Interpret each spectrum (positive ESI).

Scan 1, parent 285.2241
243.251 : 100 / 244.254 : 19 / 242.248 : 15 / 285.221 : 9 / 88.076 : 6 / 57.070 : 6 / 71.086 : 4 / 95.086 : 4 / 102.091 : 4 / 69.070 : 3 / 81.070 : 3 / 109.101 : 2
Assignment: By mass alone: 57.070 C4H9+. No confident formula. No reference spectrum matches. Eluted at 7.1 min.

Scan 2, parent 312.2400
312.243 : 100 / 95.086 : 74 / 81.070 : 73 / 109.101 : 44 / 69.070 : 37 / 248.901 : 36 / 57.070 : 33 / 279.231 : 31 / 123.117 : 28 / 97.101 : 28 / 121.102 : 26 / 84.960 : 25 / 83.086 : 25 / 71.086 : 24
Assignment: By mass alone: 123.117 C9H15+, 121.102 C9H13+, 109.101 C8H13+, 97.101 C7H13+, 95.086 C7H11+, 83.086 C6H11+, 81.070 C6H9+, 71.086 C5H11+, 69.070 C5H9+, 57.070 C4H9+. No confident formula. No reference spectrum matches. Eluted at 7.1 min.

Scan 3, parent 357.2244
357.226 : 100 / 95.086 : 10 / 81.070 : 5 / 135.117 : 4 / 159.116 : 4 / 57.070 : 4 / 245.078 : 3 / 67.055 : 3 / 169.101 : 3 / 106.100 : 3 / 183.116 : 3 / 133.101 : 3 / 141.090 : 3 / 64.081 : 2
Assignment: By mass alone: 169.101 C13H13+, 159.116 C12H15+, 135.117 C10H15+, 133.101 C10H13+, 95.086 C7H11+, 81.070 C6H9+, 67.055 C5H7+, 57.070 C4H9+. No confident formula. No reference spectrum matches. Eluted at 7.1 min.

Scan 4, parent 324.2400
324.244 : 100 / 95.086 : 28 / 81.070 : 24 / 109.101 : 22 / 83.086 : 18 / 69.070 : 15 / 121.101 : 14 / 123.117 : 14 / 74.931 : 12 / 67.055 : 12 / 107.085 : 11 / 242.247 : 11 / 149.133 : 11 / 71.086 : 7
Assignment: By mass alone: 149.133 C11H17+, 123.117 C9H15+, 121.101 C9H13+, 109.101 C8H13+, 107.085 C8H11+, 95.086 C7H11+, 83.086 C6H11+, 81.070 C6H9+, 71.086 C5H11+, 69.070 C5H9+, 67.055 C5H7+. No confident formula. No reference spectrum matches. Eluted at 7.1 min.

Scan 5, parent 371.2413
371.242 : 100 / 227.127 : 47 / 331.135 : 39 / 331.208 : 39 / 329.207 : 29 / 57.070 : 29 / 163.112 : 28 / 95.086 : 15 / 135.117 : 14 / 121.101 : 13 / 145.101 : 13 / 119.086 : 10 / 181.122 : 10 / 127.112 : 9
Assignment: By mass alone: 163.112 C11H15O+, 145.101 C11H13+, 135.117 C10H15+, 127.112 C8H15O+, 121.101 C9H13+, 119.086 C9H11+, 95.086 C7H11+, 57.070 C4H9+. No confident formula. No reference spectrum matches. Eluted at 7.1 min.

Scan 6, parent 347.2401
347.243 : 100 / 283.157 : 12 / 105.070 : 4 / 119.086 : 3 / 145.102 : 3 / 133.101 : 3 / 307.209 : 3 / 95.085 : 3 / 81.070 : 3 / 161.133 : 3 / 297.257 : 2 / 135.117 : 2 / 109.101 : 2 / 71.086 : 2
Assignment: By mass alone: 161.133 C12H17+, 135.117 C10H15+, 133.101 C10H13+, 109.101 C8H13+, 105.070 C8H9+, 95.085 C7H11+, 81.070 C6H9+, 71.086 C5H11+. No confident formula. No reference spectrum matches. Eluted at 7.2 min.

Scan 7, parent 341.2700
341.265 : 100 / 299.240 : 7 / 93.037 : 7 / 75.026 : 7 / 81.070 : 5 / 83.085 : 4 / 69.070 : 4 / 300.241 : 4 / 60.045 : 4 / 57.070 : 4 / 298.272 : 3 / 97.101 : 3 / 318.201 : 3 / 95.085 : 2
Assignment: By mass alone: 97.101 C7H13+, 95.085 C7H11+, 83.085 C6H11+, 81.070 C6H9+, 69.070 C5H9+, 60.045 C2H6NO+, 57.070 C4H9+. No confident formula. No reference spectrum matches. Eluted at 7.2 min.

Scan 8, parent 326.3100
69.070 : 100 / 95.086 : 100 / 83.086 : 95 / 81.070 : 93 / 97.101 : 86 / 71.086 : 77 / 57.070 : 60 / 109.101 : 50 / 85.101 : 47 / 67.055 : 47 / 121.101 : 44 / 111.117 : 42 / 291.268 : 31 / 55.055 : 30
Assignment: By mass alone: 121.101 C9H13+, 111.117 C8H15+, 109.101 C8H13+, 97.101 C7H13+, 95.086 C7H11+, 85.101 C6H13+, 83.086 C6H11+, 81.070 C6H9+, 71.086 C5H11+, 69.070 C5H9+, 67.055 C5H7+, 57.070 C4H9+, 55.055 C4H7+. No confident formula. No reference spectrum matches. Eluted at 7.3 min.

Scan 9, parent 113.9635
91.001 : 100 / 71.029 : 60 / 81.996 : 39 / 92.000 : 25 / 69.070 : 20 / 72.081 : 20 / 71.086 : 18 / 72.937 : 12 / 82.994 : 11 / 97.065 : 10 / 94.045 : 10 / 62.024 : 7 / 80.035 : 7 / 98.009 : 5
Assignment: No confident formula. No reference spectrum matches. Eluted at 7.3 min.

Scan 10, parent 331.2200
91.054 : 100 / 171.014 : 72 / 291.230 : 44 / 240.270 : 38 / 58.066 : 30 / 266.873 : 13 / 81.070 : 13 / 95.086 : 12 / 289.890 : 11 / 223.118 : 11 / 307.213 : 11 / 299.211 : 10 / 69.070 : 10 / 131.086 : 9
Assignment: By mass alone: 131.086 C10H11+, 95.086 C7H11+, 91.054 C7H7+, 81.070 C6H9+, 69.070 C5H9+, 58.066 C3H8N+. No confident formula. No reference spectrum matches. Eluted at 7.5 min.

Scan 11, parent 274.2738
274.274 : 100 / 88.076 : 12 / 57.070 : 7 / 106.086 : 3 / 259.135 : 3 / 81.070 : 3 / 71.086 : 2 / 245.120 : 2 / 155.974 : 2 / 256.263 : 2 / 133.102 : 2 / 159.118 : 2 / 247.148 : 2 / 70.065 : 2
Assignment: Likely formula C16H35NO2 ([M+H]+, ion C16H36NO2+). Eluted at 7.5 min.
Ranked candidates: Lauryldiethanolamine, CCCCCCCCCCCCN(CCO)CCO as [M+H]+ 0.34 | Palmitic acid, CCCCCCCCCCCCCCCC(=O)O as [M+NH4]+ 0.28 | Methyl pentadecanoate, CCCCCCCCCCCCCCC(=O)OC as [M+NH4]+ 0.03 | not listed 0.35
Peak formulas, by exact mass: 57.070 C4H9+ | 70.065 C4H8N+ | 71.086 C5H11+ | 81.070 C6H9+ | 88.076 C4H10NO+ | 106.086 C4H12NO2+ | 274.274 precursor

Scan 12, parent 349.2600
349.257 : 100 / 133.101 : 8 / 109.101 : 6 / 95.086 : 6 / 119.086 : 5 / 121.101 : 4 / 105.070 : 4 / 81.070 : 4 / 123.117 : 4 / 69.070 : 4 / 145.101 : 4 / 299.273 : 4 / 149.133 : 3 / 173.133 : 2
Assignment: By mass alone: 173.133 C13H17+, 149.133 C11H17+, 145.101 C11H13+, 133.101 C10H13+, 123.117 C9H15+, 121.101 C9H13+, 119.086 C9H11+, 109.101 C8H13+, 105.070 C8H9+, 95.086 C7H11+, 81.070 C6H9+, 69.070 C5H9+. Tentative formulas, best first: C19H33N4O2+ 0.23. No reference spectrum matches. Eluted at 7.5 min.

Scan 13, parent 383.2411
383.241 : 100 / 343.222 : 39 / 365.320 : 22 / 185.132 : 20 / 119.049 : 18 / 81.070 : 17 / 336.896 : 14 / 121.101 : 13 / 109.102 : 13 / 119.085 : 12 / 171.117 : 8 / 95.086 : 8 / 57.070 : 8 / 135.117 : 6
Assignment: By mass alone: 171.117 C13H15+, 135.117 C10H15+, 121.101 C9H13+, 119.085 C9H11+, 109.102 C8H13+, 95.086 C7H11+, 81.070 C6H9+, 57.070 C4H9+. No confident formula. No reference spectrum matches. Eluted at 7.5 min.

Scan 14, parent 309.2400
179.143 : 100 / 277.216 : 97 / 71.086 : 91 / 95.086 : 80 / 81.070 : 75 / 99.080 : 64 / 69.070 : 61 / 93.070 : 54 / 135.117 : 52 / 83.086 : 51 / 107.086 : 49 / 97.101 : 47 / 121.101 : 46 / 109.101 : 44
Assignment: By mass alone: 109.101 C8H13+, 107.086 C8H11+, 99.080 C6H11O+, 97.101 C7H13+, 95.086 C7H11+, 93.070 C7H9+, 83.086 C6H11+, 81.070 C6H9+, 71.086 C5H11+, 69.070 C5H9+. No confident formula. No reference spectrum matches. Eluted at 7.5 min.

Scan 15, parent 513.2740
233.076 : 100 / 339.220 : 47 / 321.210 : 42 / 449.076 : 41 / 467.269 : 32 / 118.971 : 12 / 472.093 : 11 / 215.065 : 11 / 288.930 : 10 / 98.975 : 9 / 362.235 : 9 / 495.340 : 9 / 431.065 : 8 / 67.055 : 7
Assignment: Neutral losses: CH2O2 to 467.269. By mass alone: 67.055 C5H7+. No confident formula. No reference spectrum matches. Eluted at 7.6 min.

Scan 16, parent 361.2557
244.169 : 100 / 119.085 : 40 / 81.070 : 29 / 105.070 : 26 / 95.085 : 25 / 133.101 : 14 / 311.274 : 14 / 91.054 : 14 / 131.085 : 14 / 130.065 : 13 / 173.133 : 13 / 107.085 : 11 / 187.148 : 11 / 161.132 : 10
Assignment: By mass alone: 173.133 C13H17+, 133.101 C10H13+, 131.085 C10H11+, 130.065 C9H8N+, 119.085 C9H11+, 107.085 C8H11+, 105.070 C8H9+, 95.085 C7H11+, 91.054 C7H7+, 81.070 C6H9+. No confident formula. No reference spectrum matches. Eluted at 7.6 min.

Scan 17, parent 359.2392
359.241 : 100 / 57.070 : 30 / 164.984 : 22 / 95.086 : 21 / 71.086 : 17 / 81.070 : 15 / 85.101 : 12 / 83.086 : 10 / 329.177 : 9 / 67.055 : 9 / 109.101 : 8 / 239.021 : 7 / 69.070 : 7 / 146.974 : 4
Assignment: By mass alone: 109.101 C8H13+, 95.086 C7H11+, 85.101 C6H13+, 83.086 C6H11+, 81.070 C6H9+, 71.086 C5H11+, 69.070 C5H9+, 67.055 C5H7+, 57.070 C4H9+. No confident formula. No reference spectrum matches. Eluted at 7.7 min.

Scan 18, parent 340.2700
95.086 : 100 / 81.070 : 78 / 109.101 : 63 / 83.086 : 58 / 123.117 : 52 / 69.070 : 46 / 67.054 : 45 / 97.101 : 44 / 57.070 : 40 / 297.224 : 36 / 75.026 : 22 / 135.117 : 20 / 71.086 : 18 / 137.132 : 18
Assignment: By mass alone: 135.117 C10H15+, 123.117 C9H15+, 109.101 C8H13+, 97.101 C7H13+, 95.086 C7H11+, 83.086 C6H11+, 81.070 C6H9+, 71.086 C5H11+, 69.070 C5H9+, 67.054 C5H7+, 57.070 C4H9+. No confident formula. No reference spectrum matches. Eluted at 7.7 min.

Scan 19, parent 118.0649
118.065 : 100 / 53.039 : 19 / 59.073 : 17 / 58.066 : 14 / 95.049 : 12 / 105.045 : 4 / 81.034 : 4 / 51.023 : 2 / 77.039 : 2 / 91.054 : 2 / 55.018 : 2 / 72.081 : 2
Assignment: Composition C8H8N+; not identified further. Eluted at 7.8 min.

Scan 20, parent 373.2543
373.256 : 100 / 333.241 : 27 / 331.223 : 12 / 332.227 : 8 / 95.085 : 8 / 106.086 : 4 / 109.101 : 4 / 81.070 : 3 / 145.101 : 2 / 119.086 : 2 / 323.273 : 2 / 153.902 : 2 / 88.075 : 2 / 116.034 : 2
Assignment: By mass alone: 145.101 C11H13+, 119.086 C9H11+, 116.034 C4H6NO3+, 109.101 C8H13+, 106.086 C4H12NO2+, 95.085 C7H11+, 88.075 C4H10NO+, 81.070 C6H9+. No confident formula. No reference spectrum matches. Eluted at 7.9 min.

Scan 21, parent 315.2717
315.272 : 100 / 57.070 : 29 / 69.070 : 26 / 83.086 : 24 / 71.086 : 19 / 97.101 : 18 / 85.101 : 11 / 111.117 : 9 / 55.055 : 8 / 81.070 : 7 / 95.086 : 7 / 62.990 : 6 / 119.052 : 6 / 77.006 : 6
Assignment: By mass alone: 111.117 C8H15+, 97.101 C7H13+, 95.086 C7H11+, 85.101 C6H13+, 83.086 C6H11+, 81.070 C6H9+, 71.086 C5H11+, 69.070 C5H9+, 57.070 C4H9+, 55.055 C4H7+. Tentative formulas, best first: C19H39OS+ 0.10. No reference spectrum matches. Eluted at 7.9 min.

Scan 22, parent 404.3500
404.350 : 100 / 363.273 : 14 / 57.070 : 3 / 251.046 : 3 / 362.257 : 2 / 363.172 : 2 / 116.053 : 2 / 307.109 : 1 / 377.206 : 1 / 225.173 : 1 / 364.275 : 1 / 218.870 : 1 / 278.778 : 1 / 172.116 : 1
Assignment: By mass alone: 57.070 C4H9+. No confident formula. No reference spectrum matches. Eluted at 7.9 min.

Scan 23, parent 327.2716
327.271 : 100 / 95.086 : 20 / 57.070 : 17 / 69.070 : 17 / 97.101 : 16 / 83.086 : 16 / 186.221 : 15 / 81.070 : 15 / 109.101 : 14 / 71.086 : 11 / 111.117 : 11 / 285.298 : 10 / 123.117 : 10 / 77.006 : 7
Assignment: By mass alone: 123.117 C9H15+, 111.117 C8H15+, 109.101 C8H13+, 97.101 C7H13+, 95.086 C7H11+, 83.086 C6H11+, 81.070 C6H9+, 71.086 C5H11+, 69.070 C5H9+, 57.070 C4H9+. No confident formula. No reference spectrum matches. Eluted at 8.0 min.

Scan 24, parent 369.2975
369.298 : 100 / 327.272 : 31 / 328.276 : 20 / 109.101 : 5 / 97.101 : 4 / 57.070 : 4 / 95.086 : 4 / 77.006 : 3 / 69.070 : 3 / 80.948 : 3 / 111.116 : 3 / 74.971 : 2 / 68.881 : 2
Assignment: Composition C20H42NaO4+; not identified further. This ion alone may not settle the call. Eluted at 8.0 min.

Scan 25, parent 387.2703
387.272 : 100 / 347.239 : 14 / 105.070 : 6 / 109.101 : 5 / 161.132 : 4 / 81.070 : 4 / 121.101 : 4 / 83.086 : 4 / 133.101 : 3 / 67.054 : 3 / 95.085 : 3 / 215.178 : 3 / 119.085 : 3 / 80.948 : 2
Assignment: By mass alone: 161.132 C12H17+, 133.101 C10H13+, 121.101 C9H13+, 119.085 C9H11+, 109.101 C8H13+, 105.070 C8H9+, 95.085 C7H11+, 83.086 C6H11+, 81.070 C6H9+, 67.054 C5H7+. No confident formula. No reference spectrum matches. Eluted at 8.0 min.

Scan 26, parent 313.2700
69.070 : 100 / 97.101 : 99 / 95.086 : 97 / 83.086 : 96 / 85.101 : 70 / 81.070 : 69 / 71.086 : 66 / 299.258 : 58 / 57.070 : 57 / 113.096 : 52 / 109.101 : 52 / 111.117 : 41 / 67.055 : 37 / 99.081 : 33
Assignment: By mass alone: 113.096 C7H13O+, 111.117 C8H15+, 109.101 C8H13+, 99.081 C6H11O+, 97.101 C7H13+, 95.086 C7H11+, 85.101 C6H13+, 83.086 C6H11+, 81.070 C6H9+, 71.086 C5H11+, 69.070 C5H9+, 67.055 C5H7+, 57.070 C4H9+. No confident formula. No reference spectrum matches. Eluted at 8.1 min.

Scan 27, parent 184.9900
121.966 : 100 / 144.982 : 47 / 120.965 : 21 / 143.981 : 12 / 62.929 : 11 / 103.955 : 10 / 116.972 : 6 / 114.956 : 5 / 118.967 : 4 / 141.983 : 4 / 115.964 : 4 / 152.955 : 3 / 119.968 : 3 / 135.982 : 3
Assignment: Likely inorganic or metal-containing ion. Eluted at 8.2 min.

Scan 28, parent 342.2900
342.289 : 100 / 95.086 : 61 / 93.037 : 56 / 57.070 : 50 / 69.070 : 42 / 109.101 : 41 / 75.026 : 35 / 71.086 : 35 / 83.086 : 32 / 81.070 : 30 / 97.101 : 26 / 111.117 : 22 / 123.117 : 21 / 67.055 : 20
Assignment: By mass alone: 123.117 C9H15+, 111.117 C8H15+, 109.101 C8H13+, 97.101 C7H13+, 95.086 C7H11+, 83.086 C6H11+, 81.070 C6H9+, 71.086 C5H11+, 69.070 C5H9+, 67.055 C5H7+, 57.070 C4H9+. No confident formula. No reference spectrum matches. Eluted at 8.2 min.

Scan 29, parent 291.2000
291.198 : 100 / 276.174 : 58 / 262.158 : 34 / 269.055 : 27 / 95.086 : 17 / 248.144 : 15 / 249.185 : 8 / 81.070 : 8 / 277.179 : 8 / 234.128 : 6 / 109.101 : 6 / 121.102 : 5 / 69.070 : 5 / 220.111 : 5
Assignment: By mass alone: 81.070 C6H9+, 69.070 C5H9+. No confident formula. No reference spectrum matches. Eluted at 8.2 min.

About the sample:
Species: Mus musculus
MS platform: Q Exactive
Preparation in this study: Serum extracted with methanol-water (4:1), with sulfonamide internal standards; reverse-phase C18 LC, Q Exactive, positive electrospray.
Sample: extract: methanol-water (4:1); method: C18 reverse phase, positive mode, Q Exactive; material: serum; health: healthy; strain: C57BL/6N; treatment: control (no sleep deprivation)
Title: ONR Primary - plasma
MassIVE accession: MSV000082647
